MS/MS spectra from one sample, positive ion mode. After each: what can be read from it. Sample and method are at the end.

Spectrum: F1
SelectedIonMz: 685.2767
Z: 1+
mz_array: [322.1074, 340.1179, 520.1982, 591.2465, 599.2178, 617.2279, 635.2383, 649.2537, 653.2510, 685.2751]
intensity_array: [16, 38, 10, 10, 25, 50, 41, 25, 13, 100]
Losses from the precursor: CH4O to 653.2510. No confident formula. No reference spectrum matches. tR 307 s.

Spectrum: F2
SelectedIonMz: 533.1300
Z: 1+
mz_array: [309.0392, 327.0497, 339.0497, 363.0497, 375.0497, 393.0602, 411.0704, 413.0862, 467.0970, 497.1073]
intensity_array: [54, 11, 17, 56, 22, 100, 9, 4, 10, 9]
Ion formula probably C25H25O13+. This scan alone may not settle the call. Some main peaks are unassigned, so the spectrum may be mixed. tR 307 s.

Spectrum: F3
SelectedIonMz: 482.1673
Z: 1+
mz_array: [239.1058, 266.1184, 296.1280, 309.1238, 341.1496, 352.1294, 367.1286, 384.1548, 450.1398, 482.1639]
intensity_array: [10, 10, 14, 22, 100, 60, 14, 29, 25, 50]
Likely iron adduct ion: FeC18H36NO10+. Confidence 0.64. tR 307 s.

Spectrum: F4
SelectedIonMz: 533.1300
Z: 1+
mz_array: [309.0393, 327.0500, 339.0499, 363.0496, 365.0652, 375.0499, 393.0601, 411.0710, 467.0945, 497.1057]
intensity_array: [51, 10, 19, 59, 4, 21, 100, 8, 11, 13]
Ion formula probably C25H25O13+. This scan alone may not settle the call. Some main peaks are unassigned, so the spectrum may be mixed. tR 308 s.

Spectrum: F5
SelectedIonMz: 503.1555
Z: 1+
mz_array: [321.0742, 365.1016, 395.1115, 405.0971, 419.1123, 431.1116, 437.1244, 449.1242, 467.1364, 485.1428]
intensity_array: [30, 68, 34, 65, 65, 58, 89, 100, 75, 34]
Losses from the precursor: 2 H2O to 467.1364, 3 H2O to 449.1242. Main product ions: 449.1242 C25H21O8+, 437.1244 C24H21O8+, 365.1016 C21H17O6+. Ion formula probably C25H27O11+. Confidence 0.51. tR 308 s.

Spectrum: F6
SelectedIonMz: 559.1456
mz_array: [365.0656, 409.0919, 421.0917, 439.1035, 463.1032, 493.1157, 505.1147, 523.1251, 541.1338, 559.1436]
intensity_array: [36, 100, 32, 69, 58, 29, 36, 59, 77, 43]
Losses from the precursor: 2 H2O to 523.1251, 3 H2O to 505.1147. Ion formula probably C27H27O13+. This scan alone may not settle the call. Confidence 0.76. tR 309 s.

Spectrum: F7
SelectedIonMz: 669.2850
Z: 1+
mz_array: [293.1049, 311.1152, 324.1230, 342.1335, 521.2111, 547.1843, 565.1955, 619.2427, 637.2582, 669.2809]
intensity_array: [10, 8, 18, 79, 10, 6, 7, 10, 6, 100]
No confident formula. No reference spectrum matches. tR 309 s.

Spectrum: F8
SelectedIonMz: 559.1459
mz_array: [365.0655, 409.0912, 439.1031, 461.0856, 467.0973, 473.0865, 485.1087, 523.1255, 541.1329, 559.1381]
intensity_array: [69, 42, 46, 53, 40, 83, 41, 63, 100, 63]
Losses from the precursor: 2 H2O to 523.1255. No confident formula. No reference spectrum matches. tR 310 s.

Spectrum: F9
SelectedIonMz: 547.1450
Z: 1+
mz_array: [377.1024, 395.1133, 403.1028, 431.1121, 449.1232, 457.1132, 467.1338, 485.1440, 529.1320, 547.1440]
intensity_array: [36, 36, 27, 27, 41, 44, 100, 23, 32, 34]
C26H27O13+; most likely C26H26O13 as [M+H]+. No structure assigned. Confidence 0.74. tR 311 s.

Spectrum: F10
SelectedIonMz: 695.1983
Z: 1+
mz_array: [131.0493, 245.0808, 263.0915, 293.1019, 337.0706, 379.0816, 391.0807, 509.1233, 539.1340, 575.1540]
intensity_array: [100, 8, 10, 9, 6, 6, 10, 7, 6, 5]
C35H35O15+; most likely C35H34O15 as [M+H]+. No structure assigned. Class: Flavonoids. Confidence 0.83. tR 312 s.
Chance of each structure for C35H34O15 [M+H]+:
  O=C(C=Cc1ccccc1)OC1C(c2c(O)c(C3OCC(O)C(O)C3O)c(O)c3c(=O)cc(-c4ccc(O)cc4)oc23)OC(CO)C(O)C1O (in silico) (8%)
  O=C(C=Cc1ccccc1)OC1C(c2c(O)c(C3OCC(O)C(O)C3O)c3oc(-c4ccc(O)cc4)cc(=O)c3c2O)OC(CO)C(O)C1O (in silico) (7%)
  not listed (85%)

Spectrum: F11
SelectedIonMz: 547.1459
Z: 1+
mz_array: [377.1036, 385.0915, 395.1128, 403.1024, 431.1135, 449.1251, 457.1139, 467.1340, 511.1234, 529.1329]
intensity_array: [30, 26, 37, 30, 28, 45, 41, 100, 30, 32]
Main product ions: 467.1340 C25H23O9+, 457.1139 C23H21O10+. C26H27O13+; most likely C26H26O13 as [M+H]+. No structure assigned. Confidence 0.75. tR 312 s.

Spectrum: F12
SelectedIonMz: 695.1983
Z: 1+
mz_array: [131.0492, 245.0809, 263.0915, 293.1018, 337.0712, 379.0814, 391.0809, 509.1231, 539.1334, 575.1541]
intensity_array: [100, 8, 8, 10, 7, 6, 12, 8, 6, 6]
Assigned ions: 391.0809 C22H15O7+, 131.0492 C9H7O+. C35H35O15+; most likely C35H34O15 as [M+H]+. No structure assigned. Class: Flavonoids. Confidence 0.83. tR 313 s.
Chance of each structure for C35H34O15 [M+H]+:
  O=C(C=Cc1ccccc1)OC1C(c2c(O)c(C3OCC(O)C(O)C3O)c(O)c3c(=O)cc(-c4ccc(O)cc4)oc23)OC(CO)C(O)C1O (in silico) (8%)
  O=C(C=Cc1ccccc1)OC1C(c2c(O)c(C3OCC(O)C(O)C3O)c3oc(-c4ccc(O)cc4)cc(=O)c3c2O)OC(CO)C(O)C1O (in silico) (7%)
  not listed (85%)

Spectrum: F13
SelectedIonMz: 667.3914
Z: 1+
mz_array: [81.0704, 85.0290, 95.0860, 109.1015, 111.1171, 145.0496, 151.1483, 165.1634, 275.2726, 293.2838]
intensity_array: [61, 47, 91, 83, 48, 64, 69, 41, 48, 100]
By mass alone: 151.1483 C11H19+, 109.1015 C8H13+, 95.0860 C7H11+. No confident formula. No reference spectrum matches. tR 314 s.

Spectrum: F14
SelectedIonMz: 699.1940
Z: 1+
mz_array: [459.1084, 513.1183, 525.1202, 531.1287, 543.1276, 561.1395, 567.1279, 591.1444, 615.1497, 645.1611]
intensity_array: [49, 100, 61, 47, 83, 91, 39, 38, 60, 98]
No confident formula. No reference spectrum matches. tR 316 s.

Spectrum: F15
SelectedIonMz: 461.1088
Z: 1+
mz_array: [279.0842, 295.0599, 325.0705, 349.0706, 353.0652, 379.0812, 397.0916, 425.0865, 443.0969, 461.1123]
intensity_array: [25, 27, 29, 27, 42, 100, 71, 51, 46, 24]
Ion formula probably C22H21O11+. This scan alone may not settle the call. Confidence 0.61. tR 316 s.
Chance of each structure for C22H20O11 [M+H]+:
  Apigenin 7-O-methylglucuronide, COC(=O)C1OC(Oc2cc(O)c3c(=O)cc(-c4ccc(O)cc4)oc3c2)C(O)C(O)C1O (13%)
  not listed (87%)

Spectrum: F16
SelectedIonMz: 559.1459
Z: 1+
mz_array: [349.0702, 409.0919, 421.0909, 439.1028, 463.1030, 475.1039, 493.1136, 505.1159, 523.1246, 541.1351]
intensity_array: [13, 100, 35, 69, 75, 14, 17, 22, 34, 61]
Losses from the precursor: 2 H2O to 523.1246, 3 H2O to 505.1159. Ion formula probably C27H27O13+. This scan alone may not settle the call. Confidence 0.73. tR 317 s.

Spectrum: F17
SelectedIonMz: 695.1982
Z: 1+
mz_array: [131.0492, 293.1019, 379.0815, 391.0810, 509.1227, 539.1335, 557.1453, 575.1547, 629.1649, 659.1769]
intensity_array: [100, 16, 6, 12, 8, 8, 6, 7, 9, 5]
Peaks explained: 293.1019 C15H17O6+, 131.0492 C9H7O+. C35H35O15+; most likely C35H34O15 as [M+H]+. No structure assigned. Class: Flavonoids. Confidence 0.84. tR 317 s.
Chance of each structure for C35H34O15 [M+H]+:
  O=C(C=Cc1ccccc1)OC1C(c2c(O)c(C3OCC(O)C(O)C3O)c(O)c3c(=O)cc(-c4ccc(O)cc4)oc23)OC(CO)C(O)C1O (in silico) (8%)
  O=C(C=Cc1ccccc1)OC1C(c2c(O)c(C3OCC(O)C(O)C3O)c3oc(-c4ccc(O)cc4)cc(=O)c3c2O)OC(CO)C(O)C1O (in silico) (7%)
  not listed (85%)

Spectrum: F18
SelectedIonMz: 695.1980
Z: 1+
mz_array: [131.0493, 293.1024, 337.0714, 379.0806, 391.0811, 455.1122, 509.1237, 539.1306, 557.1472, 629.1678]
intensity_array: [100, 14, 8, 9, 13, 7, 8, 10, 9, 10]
C35H35O15+; most likely C35H34O15 as [M+H]+. No structure assigned. Confidence 0.82. tR 319 s.
Chance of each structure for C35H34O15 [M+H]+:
  O=C(C=Cc1ccccc1)OC1C(c2c(O)c(C3OCC(O)C(O)C3O)c(O)c3c(=O)cc(-c4ccc(O)cc4)oc23)OC(CO)C(O)C1O (in silico) (8%)
  O=C(C=Cc1ccccc1)OC1C(c2c(O)c(C3OCC(O)C(O)C3O)c3oc(-c4ccc(O)cc4)cc(=O)c3c2O)OC(CO)C(O)C1O (in silico) (7%)
  not listed (85%)

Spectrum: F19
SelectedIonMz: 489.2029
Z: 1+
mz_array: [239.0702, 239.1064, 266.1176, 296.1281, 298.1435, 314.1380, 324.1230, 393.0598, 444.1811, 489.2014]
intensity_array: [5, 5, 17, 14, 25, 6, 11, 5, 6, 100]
Candidate ion formulas, none certain: C28H29N2O6+ 0.18. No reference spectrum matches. tR 320 s.

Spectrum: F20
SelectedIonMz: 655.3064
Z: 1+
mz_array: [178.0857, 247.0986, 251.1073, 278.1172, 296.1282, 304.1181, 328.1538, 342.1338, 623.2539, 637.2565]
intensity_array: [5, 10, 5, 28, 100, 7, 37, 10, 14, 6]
Ion formula probably C31H47N2O13+. This ion alone may not settle the call. Confidence 0.50. tR 321 s.

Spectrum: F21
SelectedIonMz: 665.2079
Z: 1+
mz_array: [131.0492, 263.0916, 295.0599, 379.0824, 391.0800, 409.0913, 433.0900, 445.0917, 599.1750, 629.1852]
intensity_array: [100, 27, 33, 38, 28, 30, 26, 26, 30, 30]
Ion formula probably C31H37O16+. Confidence 0.61. tR 321 s.

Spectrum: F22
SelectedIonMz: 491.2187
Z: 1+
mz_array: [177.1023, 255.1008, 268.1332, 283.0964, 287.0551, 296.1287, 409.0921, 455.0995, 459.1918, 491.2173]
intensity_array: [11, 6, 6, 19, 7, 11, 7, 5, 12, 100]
Candidate ion formulas, none certain: C28H31N2O6+ 0.12. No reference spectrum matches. tR 323 s.

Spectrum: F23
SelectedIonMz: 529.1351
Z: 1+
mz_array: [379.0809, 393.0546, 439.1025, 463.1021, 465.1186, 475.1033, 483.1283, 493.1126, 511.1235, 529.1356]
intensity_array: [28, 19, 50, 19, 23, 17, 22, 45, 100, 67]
Losses from the precursor: 3 H2O to 475.1033. No confident formula. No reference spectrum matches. tR 324 s.

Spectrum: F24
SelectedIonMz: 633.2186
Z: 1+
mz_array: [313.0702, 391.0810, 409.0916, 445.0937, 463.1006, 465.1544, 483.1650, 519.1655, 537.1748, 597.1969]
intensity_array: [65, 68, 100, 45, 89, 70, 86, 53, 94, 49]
No confident formula. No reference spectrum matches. tR 324 s.

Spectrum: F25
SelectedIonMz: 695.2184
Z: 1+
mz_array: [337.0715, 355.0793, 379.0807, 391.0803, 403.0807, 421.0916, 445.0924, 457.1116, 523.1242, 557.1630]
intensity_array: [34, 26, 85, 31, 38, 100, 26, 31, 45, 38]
C32H39O17+; most likely C32H38O17 as [M+H]+. No structure assigned. tR 324 s.

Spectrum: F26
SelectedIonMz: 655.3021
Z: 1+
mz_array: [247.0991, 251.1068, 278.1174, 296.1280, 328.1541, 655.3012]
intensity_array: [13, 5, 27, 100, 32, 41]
Candidate ion formulas, none certain: C38H43N2O8+ 0.11. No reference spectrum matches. tR 325 s.

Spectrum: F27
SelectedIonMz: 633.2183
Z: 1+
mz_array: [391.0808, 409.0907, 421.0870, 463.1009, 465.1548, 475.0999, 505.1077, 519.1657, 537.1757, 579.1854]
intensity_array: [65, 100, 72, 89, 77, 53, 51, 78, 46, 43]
Ion formula probably C31H37O14+. This scan alone may not settle the call. tR 325 s.

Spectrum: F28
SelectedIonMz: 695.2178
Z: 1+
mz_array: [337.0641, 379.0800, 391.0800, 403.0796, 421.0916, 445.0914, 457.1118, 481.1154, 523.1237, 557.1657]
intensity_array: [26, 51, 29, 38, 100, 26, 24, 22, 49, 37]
C32H39O17+; most likely C32H38O17 as [M+H]+. No structure assigned. tR 325 s.

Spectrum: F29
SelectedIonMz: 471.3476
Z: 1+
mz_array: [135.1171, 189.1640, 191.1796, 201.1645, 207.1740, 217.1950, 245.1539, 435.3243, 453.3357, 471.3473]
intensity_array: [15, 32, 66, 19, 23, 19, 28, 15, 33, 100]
C30H47O4+; most likely C30H46O4 as [M+H]+. No structure assigned. Confidence 0.78. tR 327 s.

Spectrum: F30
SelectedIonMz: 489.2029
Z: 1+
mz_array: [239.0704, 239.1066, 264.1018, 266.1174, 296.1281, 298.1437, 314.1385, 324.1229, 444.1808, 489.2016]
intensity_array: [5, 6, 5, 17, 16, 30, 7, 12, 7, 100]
Candidate ion formulas, none certain: C28H29N2O6+ 0.25. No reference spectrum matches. tR 327 s.

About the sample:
Organism: Erythrina herbacea
Instrument: Orbitrap Fusion
Sample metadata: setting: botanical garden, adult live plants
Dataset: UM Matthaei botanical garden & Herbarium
